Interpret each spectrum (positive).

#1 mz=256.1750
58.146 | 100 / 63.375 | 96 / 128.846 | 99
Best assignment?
Best ion formula, uncertain: C10H26NO6+. A better scan would help confirm this. Much of the strong signal is not assigned to this ion. RT = 4.1 min Energy setting: 50.

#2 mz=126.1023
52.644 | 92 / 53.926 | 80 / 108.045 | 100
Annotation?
Best ion formula, uncertain: C6H12N3+. A better scan would help confirm this. Much of the strong signal is not assigned to this ion. RT = 4.1 min Energy setting: 50.

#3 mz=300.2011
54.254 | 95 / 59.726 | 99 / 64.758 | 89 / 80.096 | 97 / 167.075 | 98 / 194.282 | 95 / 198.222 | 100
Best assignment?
Best ion formula, uncertain: C12H30NO7+. A better scan would help confirm this. Much of the strong signal is not assigned to this ion. RT = 4.1 min Energy setting: 50.

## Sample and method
Instrument: Thermo Orbitrap Exploris 240
Sample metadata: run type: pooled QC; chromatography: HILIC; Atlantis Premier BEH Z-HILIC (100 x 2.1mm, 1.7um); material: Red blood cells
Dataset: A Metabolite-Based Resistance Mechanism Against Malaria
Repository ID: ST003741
